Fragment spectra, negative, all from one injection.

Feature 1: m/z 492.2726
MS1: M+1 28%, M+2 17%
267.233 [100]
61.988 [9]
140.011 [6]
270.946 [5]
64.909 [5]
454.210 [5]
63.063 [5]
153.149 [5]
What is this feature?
Formula candidates: C23H43NO8P- (score 0.67, explains 58%). The first would be C23H44NO8P as [M-H]-. If C23H43NO8P-: fragment formulas: 267.233 C17H31O2-, 140.011 C2H7NO4P-. Eluted at 185 s. Collision energy 30.

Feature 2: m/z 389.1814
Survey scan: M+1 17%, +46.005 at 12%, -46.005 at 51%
59.014 [100] C2H3O2-
66.215 [8]
190.198 [8]
93.371 [8]
116.765 [8]
134.637 [8]
56.301 [8]
145.509 [7]
Identity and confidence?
The ion is C18H29O9-. A better scan would help confirm this. Eluted at 185 s. Collision energy 30.

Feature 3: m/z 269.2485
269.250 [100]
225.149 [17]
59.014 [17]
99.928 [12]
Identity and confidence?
The ion is C17H33O2-. A better scan would help confirm this. The spectrum may be mixed. Eluted at 186 s. Collision energy 30.

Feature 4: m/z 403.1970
59.014 [100] C2H3O2-
97.066 [24] C6H9O-
160.607 [18]
105.441 [18]
71.384 [18]
73.545 [17]
179.700 [17]
92.911 [17]
111.520 [16]
Best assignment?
The ion is C19H31O9-. The spectrum may be mixed. Eluted at 186 s. Collision energy 30.

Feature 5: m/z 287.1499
59.014 [100] C2H3O2-
243.213 [28]
87.009 [9] C3H3O3-
227.975 [9]
203.975 [8]
78.093 [7]
73.030 [7] C3H5O2-
What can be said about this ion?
Best ion formula, uncertain: C14H23O6-. The spectrum may be mixed. Eluted at 186 s. Collision energy 30.

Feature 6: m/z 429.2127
59.014 [100] C2H3O2-
369.088 [55]
87.009 [16] C3H3O3-
407.881 [15]
Which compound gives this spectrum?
Best ion formula, uncertain: C21H33O9-. A better scan would help confirm this. The spectrum may be mixed. Eluted at 186 s. Collision energy 30.

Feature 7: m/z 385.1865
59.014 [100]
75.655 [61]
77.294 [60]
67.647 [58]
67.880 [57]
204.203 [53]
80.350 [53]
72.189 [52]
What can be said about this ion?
Best ion formula, uncertain: C19H29O8-. Much of the strong signal is not assigned to this ion. The spectrum may be mixed. Eluted at 186 s. Collision energy 30.

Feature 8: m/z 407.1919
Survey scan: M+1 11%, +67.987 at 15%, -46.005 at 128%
59.014 [100] C2H3O2-
171.024 [56]
221.062 [54] C15H9O2-
81.500 [53]
What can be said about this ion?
The ion is C18H31O10-. Eluted at 186 s. Collision energy 30.

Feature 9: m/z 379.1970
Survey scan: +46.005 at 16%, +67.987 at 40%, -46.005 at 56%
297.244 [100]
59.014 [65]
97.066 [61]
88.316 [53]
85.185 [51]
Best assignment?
The ion is C17H31O9-. This ion alone may not settle the call. Much of the strong signal is not assigned to this ion. Eluted at 186 s. Collision energy 30.

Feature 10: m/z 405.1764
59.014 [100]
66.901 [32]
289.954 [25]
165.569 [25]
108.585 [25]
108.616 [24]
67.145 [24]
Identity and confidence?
Best ion formula, uncertain: C18H29O10-. Much of the strong signal is not assigned to this ion. The spectrum may be mixed. Eluted at 186 s. Collision energy 30.

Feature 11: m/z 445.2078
59.014 [100] C2H3O2-
143.072 [28] C7H11O3-
58.054 [22]
368.720 [21]
113.061 [20] C6H9O2-
What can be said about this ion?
Best ion formula, uncertain: C21H33O10-. A better scan would help confirm this. The spectrum may be mixed. Eluted at 186 s. Collision energy 30.

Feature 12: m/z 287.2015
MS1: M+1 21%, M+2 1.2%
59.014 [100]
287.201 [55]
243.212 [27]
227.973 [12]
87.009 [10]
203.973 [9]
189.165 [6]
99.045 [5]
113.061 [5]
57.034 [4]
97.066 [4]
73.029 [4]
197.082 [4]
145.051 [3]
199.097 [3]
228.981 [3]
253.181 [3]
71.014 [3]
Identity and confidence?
Precursor loses CO2 to 243.212. Formula candidates: C19H27O2- (score 0.83, explains 59%). The first would be C19H28O2 as [M-H]-. If C19H27O2-: fragments: 243.212 C18H27-, 189.165 C14H21-, 113.061 C6H9O2-, 99.045 C5H7O2-, 97.066 C6H9O-, 59.014 C2H3O2-, 57.034 C3H5O-. Eluted at 187 s. Collision energy 30.

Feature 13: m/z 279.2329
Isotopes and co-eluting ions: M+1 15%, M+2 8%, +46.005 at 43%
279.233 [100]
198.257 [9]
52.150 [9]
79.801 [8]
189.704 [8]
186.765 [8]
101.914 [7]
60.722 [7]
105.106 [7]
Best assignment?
Best ion formula, uncertain: C18H31O2-. This ion alone may not settle the call. Eluted at 187 s. Collision energy 30.

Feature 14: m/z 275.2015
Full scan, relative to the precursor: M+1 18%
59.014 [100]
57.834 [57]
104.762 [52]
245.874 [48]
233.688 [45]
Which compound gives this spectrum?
The ion is C18H27O2-. A better scan would help confirm this. Much of the strong signal is not assigned to this ion. Eluted at 187 s. Collision energy 30.

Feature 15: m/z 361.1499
59.014 [100] C2H3O2-
301.167 [42]
97.066 [18] C6H9O-
101.980 [17]
57.035 [16] C3H5O-
87.046 [15] C4H7O2-
138.026 [15]
What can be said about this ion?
Best ion formula, uncertain: C16H25O9-. A better scan would help confirm this. The spectrum may be mixed. Eluted at 188 s. Collision energy 30.

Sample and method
Sample origin: Caenorhabditis elegans
Instrument: Thermo Orbitrap ID-X Tribrid
Method: negative mode lipidomics, C18
Time: day 1 adult
Genotype: wild type
Medium: NGM plates with OP50, 51 mM NaCl
Material: whole worms (day 1 adults)
Sample: sample source: C.Elegans tissue
Project: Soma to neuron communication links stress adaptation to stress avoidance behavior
